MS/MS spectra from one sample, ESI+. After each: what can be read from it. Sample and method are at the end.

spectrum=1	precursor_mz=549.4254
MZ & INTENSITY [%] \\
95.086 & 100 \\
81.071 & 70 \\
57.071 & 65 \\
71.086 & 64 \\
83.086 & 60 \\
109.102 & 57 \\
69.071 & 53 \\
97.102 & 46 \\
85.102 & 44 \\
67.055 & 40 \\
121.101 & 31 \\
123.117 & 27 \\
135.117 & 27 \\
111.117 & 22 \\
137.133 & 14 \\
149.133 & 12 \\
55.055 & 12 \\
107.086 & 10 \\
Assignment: Formula candidates: C32H57N2O5+ 0.28. Fragments with one fitting formula: 149.133 C11H17+, 137.133 C10H17+, 111.117 C8H15+, 109.102 C8H13+, 107.086 C8H11+, 97.102 C7H13+, 95.086 C7H11+, 85.102 C6H13+, 83.086 C6H11+, 81.071 C6H9+, 71.086 C5H11+, 69.071 C5H9+, 67.055 C5H7+, 57.071 C4H9+, 55.055 C4H7+. The spectrum may be mixed. Eluted at 20.7 min. CE 27.5.

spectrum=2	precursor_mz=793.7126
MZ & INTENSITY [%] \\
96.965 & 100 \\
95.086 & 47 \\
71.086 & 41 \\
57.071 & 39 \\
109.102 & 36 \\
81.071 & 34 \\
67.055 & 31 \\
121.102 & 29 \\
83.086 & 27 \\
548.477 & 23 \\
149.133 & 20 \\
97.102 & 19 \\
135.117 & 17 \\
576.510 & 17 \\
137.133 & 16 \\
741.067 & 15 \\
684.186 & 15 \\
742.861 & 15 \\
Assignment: Fragments with one fitting formula: 149.133 C11H17+, 137.133 C10H17+, 109.102 C8H13+, 97.102 C7H13+, 95.086 C7H11+, 83.086 C6H11+, 81.071 C6H9+, 71.086 C5H11+, 67.055 C5H7+, 57.071 C4H9+. Eluted at 20.8 min. CE 27.5.

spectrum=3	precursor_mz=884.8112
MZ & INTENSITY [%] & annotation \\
95.086 & 100 & C7H11+ \\
81.071 & 86 & C6H9+ \\
83.086 & 85 & C6H11+ \\
97.102 & 79 & C7H13+ \\
69.071 & 69 & C5H9+ \\
109.102 & 61 & C8H13+ \\
67.055 & 49 & C5H7+ \\
261.222 & 46 & C18H29O+ \\
71.086 & 44 & C5H11+ \\
121.102 & 39 &  \\
111.117 & 37 & C8H15+ \\
135.117 & 35 &  \\
85.102 & 34 & C6H13+ \\
123.117 & 32 &  \\
600.507 & 25 &  \\
107.086 & 24 & C8H11+ \\
93.070 & 22 & C7H9+ \\
289.253 & 22 & C20H33O+ \\
Assignment: Tentative composition C57H106NO5+. Eluted at 21.0 min. CE 27.5.

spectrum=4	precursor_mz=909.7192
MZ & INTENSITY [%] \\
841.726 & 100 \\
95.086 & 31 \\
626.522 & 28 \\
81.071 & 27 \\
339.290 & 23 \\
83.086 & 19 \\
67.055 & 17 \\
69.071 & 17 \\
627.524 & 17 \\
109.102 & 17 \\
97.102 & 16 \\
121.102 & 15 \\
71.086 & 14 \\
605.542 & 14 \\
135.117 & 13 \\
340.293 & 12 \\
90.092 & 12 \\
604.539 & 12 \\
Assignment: Fragments with one fitting formula: 109.102 C8H13+, 97.102 C7H13+, 95.086 C7H11+, 90.092 C4H12NO+, 83.086 C6H11+, 81.071 C6H9+, 71.086 C5H11+, 69.071 C5H9+, 67.055 C5H7+. The spectrum may be mixed. Eluted at 21.2 min. CE 27.5.

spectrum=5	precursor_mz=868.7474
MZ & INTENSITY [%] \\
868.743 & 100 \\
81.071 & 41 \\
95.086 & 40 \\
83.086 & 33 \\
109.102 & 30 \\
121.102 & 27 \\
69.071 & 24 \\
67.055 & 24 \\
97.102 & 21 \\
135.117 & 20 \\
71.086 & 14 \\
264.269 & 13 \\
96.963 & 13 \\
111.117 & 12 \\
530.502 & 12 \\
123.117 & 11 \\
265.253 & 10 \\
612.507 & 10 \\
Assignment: Tentative composition C54H100NaO6+. Eluted at 21.4 min. CE 27.5.

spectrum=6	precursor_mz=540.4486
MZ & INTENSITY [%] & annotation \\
133.086 & 100 &  \\
89.060 & 84 &  \\
96.963 & 57 &  \\
57.071 & 23 & C4H9+ \\
177.113 & 23 &  \\
71.086 & 16 & C5H11+ \\
149.118 & 13 & C7H17O3+ \\
69.071 & 13 & C5H9+ \\
134.884 & 11 &  \\
283.176 & 11 & C12H27O7+ \\
85.102 & 11 & C6H13+ \\
107.071 & 10 & C4H11O3+ \\
87.045 & 10 & C4H7O2+ \\
228.974 & 9 &  \\
327.202 & 9 & C14H31O8+ \\
404.744 & 8 &  \\
106.897 & 7 &  \\
230.095 & 7 &  \\
Assignment: [M+NH4]+ of C28H58O8; a weak lead is CCCCCCCCCCCCCCOCCOCCOCCOCCOCCOCCOCCO or something close to it. Confidence 0.57. Eluted at 21.5 min. CE 27.5.
Possible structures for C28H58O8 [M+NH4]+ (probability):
CCCCCCCCCCCCCCOCCOCCOCCOCCOCCOCCOCCO 57%
other 43%

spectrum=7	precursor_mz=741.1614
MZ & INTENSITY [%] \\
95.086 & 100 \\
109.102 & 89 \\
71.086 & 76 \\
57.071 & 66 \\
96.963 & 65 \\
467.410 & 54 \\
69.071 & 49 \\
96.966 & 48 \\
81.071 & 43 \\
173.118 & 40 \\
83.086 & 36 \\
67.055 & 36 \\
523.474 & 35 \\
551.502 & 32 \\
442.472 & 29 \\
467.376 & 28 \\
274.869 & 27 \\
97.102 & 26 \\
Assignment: Formula candidates: C42H29O13+ 0.49. Fragments with one fitting formula: 109.102 C8H13+, 95.086 C7H11+, 83.086 C6H11+, 81.071 C6H9+, 71.086 C5H11+, 69.071 C5H9+, 67.055 C5H7+, 57.071 C4H9+. Eluted at 21.5 min. CE 27.5.

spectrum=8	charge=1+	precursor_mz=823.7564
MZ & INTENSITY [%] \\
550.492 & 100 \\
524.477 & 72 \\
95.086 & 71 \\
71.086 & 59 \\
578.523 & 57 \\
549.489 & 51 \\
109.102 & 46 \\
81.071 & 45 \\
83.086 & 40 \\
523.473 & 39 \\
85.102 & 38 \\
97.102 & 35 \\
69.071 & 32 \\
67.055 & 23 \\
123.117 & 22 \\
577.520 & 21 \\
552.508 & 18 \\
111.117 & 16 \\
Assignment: Tentative composition C51H100NO6+. The selected precursor is its M+1 isotope peak. Confidence 0.78. Eluted at 21.5 min. CE 27.5.

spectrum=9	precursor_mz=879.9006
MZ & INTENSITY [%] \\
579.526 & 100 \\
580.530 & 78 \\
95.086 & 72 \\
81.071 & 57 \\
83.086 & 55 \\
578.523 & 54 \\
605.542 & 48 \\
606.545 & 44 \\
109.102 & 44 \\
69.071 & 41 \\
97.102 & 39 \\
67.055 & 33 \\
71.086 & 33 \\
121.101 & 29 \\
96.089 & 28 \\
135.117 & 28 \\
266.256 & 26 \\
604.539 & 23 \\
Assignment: Fragments with one fitting formula: 109.102 C8H13+, 97.102 C7H13+, 95.086 C7H11+, 83.086 C6H11+, 81.071 C6H9+, 71.086 C5H11+, 69.071 C5H9+, 67.055 C5H7+. The spectrum may be mixed. Eluted at 21.5 min. CE 27.5.

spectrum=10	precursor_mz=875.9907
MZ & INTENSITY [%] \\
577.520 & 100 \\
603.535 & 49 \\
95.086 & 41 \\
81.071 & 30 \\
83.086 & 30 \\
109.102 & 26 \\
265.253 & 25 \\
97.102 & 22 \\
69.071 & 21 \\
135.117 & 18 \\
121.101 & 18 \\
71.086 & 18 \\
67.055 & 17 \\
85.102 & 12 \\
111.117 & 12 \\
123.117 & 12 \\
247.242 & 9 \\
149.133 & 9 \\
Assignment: Fragments with one fitting formula: 149.133 C11H17+, 111.117 C8H15+, 109.102 C8H13+, 97.102 C7H13+, 95.086 C7H11+, 85.102 C6H13+, 83.086 C6H11+, 81.071 C6H9+, 71.086 C5H11+, 69.071 C5H9+, 67.055 C5H7+. The spectrum may be mixed. Eluted at 21.5 min. CE 27.5.

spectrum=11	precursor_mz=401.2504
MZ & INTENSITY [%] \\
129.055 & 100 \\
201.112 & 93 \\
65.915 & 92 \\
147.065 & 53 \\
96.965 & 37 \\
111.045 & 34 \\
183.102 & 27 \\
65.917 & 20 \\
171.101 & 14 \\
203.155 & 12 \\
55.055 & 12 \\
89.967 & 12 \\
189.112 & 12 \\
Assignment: Fragments with one fitting formula: 129.055 C6H9O3+, 111.045 C6H7O2+, 55.055 C4H7+. Eluted at 21.6 min. CE 27.5.

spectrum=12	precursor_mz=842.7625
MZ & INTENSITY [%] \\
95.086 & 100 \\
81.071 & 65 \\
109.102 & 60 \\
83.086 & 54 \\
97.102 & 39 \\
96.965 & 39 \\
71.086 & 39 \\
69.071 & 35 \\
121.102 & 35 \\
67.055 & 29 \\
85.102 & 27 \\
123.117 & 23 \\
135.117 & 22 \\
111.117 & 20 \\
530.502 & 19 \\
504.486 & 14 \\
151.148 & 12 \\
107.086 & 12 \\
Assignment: Fragments with one fitting formula: 151.148 C11H19+, 111.117 C8H15+, 109.102 C8H13+, 107.086 C8H11+, 97.102 C7H13+, 95.086 C7H11+, 85.102 C6H13+, 83.086 C6H11+, 81.071 C6H9+, 71.086 C5H11+, 69.071 C5H9+, 67.055 C5H7+. Eluted at 21.6 min. CE 27.5.

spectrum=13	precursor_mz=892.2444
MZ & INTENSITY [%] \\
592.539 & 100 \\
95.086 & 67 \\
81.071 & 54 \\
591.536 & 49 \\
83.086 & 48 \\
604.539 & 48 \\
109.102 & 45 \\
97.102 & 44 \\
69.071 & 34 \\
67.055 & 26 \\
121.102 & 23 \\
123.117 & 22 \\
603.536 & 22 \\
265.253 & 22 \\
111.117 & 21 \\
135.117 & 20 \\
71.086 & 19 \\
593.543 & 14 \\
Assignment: Fragments with one fitting formula: 111.117 C8H15+, 109.102 C8H13+, 97.102 C7H13+, 95.086 C7H11+, 83.086 C6H11+, 81.071 C6H9+, 71.086 C5H11+, 69.071 C5H9+, 67.055 C5H7+. The spectrum may be mixed. Eluted at 21.6 min. CE 27.5.

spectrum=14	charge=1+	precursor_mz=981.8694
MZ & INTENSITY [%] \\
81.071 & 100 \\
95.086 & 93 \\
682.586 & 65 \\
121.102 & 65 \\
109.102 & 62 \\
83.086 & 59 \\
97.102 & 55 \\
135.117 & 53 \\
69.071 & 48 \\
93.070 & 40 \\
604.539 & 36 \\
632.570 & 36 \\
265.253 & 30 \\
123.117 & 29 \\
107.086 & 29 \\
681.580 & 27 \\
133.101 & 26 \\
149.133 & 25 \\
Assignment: Tentative composition C63H114NO6+. Eluted at 21.8 min. CE 27.5.

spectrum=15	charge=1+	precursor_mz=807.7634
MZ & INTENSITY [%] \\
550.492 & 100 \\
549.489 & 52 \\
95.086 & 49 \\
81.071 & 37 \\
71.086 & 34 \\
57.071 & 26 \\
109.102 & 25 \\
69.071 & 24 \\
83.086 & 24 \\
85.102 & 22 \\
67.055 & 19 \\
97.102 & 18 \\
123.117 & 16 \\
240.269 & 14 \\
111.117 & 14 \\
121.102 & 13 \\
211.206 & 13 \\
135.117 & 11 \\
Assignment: Ion formula C51H100NO5+; adduct and structure open. Likely class: Glycerolipids. The selected precursor is its M+1 isotope peak. Confidence 0.97. Eluted at 21.8 min. CE 27.5.

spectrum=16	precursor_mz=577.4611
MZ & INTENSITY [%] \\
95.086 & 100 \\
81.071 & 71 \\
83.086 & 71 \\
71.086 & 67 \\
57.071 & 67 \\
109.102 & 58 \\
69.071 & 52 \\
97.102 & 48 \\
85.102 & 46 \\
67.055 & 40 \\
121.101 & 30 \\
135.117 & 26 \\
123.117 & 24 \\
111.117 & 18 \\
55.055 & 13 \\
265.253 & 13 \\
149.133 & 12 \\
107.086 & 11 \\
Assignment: Formula candidates: C39H61O3+ 0.55; C32H66O6P+ 0.32. If right, neutral C39H60O3, [M+H]+. Under C39H61O3+: fragment formulas: 149.133 C11H17+, 111.117 C8H15+, 109.102 C8H13+, 107.086 C8H11+, 97.102 C7H13+, 95.086 C7H11+, 85.102 C6H13+, 83.086 C6H11+, 81.071 C6H9+, 71.086 C5H11+, 69.071 C5H9+, 67.055 C5H7+, 57.071 C4H9+, 55.055 C4H7+. The spectrum may be mixed. Eluted at 21.8 min. CE 27.5.

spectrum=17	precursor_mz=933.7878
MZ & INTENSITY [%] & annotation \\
933.789 & 100 & precursor \\
627.534 & 13 & C39H72NaO4+ \\
74.097 & 13 &  \\
649.518 & 11 & C41H70NaO4+ \\
651.533 & 9 & C41H72NaO4+ \\
95.086 & 7 & C7H11+ \\
81.071 & 6 & C6H9+ \\
605.552 & 6 &  \\
629.551 & 6 & C39H74NaO4+ \\
109.102 & 4 & C8H13+ \\
83.086 & 4 & C6H11+ \\
653.548 & 4 &  \\
67.055 & 4 & C5H7+ \\
97.102 & 4 & C7H13+ \\
121.102 & 3 &  \\
135.117 & 3 &  \\
85.102 & 3 & C6H13+ \\
599.503 & 3 & C37H68NaO4+ \\
Assignment: Tentative composition C59H106NaO6+. Eluted at 21.9 min. CE 27.5.

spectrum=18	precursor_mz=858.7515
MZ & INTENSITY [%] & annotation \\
601.520 & 100 & C37H70NaO4+ \\
81.071 & 52 & C6H9+ \\
95.086 & 51 & C7H11+ \\
858.751 & 46 & precursor \\
109.102 & 31 & C8H13+ \\
67.055 & 30 & C5H7+ \\
83.086 & 27 & C6H11+ \\
69.071 & 23 & C5H9+ \\
121.102 & 22 &  \\
135.117 & 21 &  \\
123.117 & 20 &  \\
97.102 & 19 & C7H13+ \\
575.504 & 18 & C35H68NaO4+ \\
71.086 & 17 & C5H11+ \\
573.488 & 16 & C35H66NaO4+ \\
240.269 & 13 & C16H34N+ \\
265.253 & 12 &  \\
85.102 & 12 & C6H13+ \\
Assignment: Tentative composition C52H101NNaO6+. This ion alone may not settle the call. Confidence 0.78. The spectrum may be mixed. Eluted at 21.9 min. CE 27.5.

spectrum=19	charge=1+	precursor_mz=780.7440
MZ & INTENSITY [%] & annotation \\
523.473 & 100 & C33H63O4+ \\
95.086 & 38 & C7H11+ \\
71.086 & 37 & C5H11+ \\
57.071 & 34 & C4H9+ \\
85.102 & 27 & C6H13+ \\
109.102 & 24 & C8H13+ \\
81.071 & 23 & C6H9+ \\
240.269 & 19 & C16H34N+ \\
83.086 & 19 & C6H11+ \\
97.102 & 14 & C7H13+ \\
123.117 & 13 &  \\
67.055 & 12 & C5H7+ \\
69.071 & 11 & C5H9+ \\
211.206 & 11 & C14H27O+ \\
137.133 & 8 & C10H17+ \\
495.442 & 8 & C31H59O4+ \\
96.964 & 8 &  \\
239.237 & 7 &  \\
Assignment: Tentative composition C49H98NO5+. Eluted at 22.1 min. CE 27.5.

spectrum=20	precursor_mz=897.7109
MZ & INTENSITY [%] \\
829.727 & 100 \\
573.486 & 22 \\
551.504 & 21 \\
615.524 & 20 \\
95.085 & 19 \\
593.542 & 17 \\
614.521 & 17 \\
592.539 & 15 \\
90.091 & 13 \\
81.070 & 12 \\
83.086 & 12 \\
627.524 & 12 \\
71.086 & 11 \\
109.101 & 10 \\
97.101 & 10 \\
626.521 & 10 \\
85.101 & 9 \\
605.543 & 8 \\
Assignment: Fragments with one fitting formula: 97.101 C7H13+, 95.085 C7H11+, 90.091 C4H12NO+, 85.101 C6H13+, 83.086 C6H11+, 81.070 C6H9+, 71.086 C5H11+. The spectrum may be mixed. Eluted at 22.1 min. CE 27.5.

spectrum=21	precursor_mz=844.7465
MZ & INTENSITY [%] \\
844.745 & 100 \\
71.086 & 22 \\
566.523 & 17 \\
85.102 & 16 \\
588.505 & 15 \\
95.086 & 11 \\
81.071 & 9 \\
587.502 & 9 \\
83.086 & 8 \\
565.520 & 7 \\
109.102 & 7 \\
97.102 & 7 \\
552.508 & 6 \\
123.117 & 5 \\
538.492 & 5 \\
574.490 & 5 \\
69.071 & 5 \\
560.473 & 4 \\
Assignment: Tentative composition C52H100NaO6+. Eluted at 22.2 min. CE 27.5.

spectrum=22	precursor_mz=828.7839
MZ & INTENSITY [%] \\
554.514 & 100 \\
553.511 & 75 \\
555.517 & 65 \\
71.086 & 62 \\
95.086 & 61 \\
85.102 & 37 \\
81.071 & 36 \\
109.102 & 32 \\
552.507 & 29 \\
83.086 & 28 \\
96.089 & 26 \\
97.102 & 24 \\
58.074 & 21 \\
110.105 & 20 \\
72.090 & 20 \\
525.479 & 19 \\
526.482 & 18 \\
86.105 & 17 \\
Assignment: Fragments with one fitting formula: 109.102 C8H13+, 97.102 C7H13+, 95.086 C7H11+, 85.102 C6H13+, 83.086 C6H11+, 81.071 C6H9+, 71.086 C5H11+. Eluted at 22.2 min. CE 27.5.

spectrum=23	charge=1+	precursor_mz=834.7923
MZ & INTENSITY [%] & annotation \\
563.504 & 100 & C36H67O4+ \\
551.504 & 38 & C35H67O4+ \\
95.086 & 37 & C7H11+ \\
81.071 & 29 & C6H9+ \\
71.086 & 24 & C5H11+ \\
109.102 & 20 & C8H13+ \\
83.086 & 18 & C6H11+ \\
85.102 & 16 & C6H13+ \\
97.102 & 16 & C7H13+ \\
137.133 & 15 & C10H17+ \\
123.117 & 14 &  \\
239.237 & 11 & C16H31O+ \\
69.071 & 8 & C5H9+ \\
67.055 & 8 & C5H7+ \\
535.473 & 7 & C34H63O4+ \\
111.117 & 7 & C8H15+ \\
151.148 & 6 & C11H19+ \\
591.535 & 6 &  \\
Assignment: C53H104NO5+; most likely C53H100O5 as [M+NH4]+. No structure assigned. Confidence 0.86. Eluted at 22.3 min. CE 27.5.

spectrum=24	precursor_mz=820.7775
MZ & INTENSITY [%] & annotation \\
563.504 & 100 & C36H67O4+ \\
95.086 & 89 & C7H11+ \\
81.071 & 72 & C6H9+ \\
57.071 & 61 & C4H9+ \\
109.102 & 58 & C8H13+ \\
83.086 & 57 & C6H11+ \\
549.489 & 56 & C35H65O4+ \\
71.086 & 55 & C5H11+ \\
69.071 & 50 & C5H9+ \\
97.102 & 47 & C7H13+ \\
85.102 & 42 & C6H13+ \\
521.458 & 37 & C33H61O4+ \\
547.473 & 36 &  \\
67.055 & 35 & C5H7+ \\
123.117 & 35 &  \\
121.102 & 32 &  \\
135.117 & 32 &  \\
111.117 & 25 & C8H15+ \\
Assignment: Tentative composition C52H102NO5+. Confidence 0.52. Eluted at 22.4 min. CE 27.5.

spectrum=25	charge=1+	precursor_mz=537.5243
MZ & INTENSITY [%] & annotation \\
71.086 & 100 & C5H11+ \\
57.071 & 97 & C4H9+ \\
85.102 & 70 & C6H13+ \\
57.034 & 24 & C3H5O+ \\
99.081 & 11 & C6H11O+ \\
95.086 & 11 & C7H11+ \\
282.280 & 9 &  \\
99.117 & 8 & C7H15+ \\
81.071 & 7 & C6H9+ \\
109.102 & 7 & C8H13+ \\
83.086 & 7 & C6H11+ \\
69.071 & 6 & C5H9+ \\
97.102 & 5 & C7H13+ \\
123.117 & 4 &  \\
113.133 & 4 &  \\
111.117 & 3 &  \\
281.296 & 3 &  \\
53.003 & 2 &  \\
Assignment: Tentative composition C35H69O3+. Confidence 0.60. Eluted at 22.4 min. CE 27.5.

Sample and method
Organism or sample type: Homo sapiens
MS platform: Thermo Q Exactive Orbitrap
Material: adipose tissue
Clinical group: healthy
Extract: hexane phase (neutral lipids)
Run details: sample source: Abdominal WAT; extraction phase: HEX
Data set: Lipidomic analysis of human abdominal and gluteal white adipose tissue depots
